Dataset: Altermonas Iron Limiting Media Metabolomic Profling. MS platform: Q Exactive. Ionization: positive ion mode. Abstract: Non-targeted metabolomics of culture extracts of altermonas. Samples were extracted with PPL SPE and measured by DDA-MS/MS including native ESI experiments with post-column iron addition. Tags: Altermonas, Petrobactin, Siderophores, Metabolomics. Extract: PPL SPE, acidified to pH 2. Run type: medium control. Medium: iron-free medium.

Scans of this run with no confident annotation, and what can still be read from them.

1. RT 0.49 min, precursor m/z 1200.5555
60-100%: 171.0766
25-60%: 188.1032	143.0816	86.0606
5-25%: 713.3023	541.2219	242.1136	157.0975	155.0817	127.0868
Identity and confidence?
Fragments with one fitting formula: 171.0766 C7H11N2O3+, 143.0816 C6H11N2O2+, 127.0868 C6H11N2O+, 86.0606 C4H8NO+.

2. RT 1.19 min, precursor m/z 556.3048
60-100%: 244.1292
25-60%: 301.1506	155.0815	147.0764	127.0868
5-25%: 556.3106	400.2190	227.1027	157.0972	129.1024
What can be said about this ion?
Likely formula C24H41N7O8 ([M+H]+, ion C24H42N7O8+).
Assigned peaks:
- 127.0868 = C6H11N2O+
- 129.1024 = C6H13N2O+
- 147.0764 = C5H11N2O3+
- 155.0815 = C7H11N2O2+
- 157.0972 = C7H13N2O2+
- 227.1027 = C10H15N2O4+
- 244.1292 = C10H18N3O4+
- 301.1506 = C12H21N4O5+
- 400.2190 = C17H30N5O6+
- 556.3106 = C24H42N7O8+ precursor

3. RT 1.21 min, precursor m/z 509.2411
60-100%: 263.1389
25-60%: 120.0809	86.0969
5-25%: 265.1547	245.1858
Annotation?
Fragments with one fitting formula: 120.0809 C8H10N+, 86.0969 C5H12N+. Commonly read as 120.0809 (phenylalanine immonium), 86.0969 (leucine or isoleucine immonium), though other structures fit.
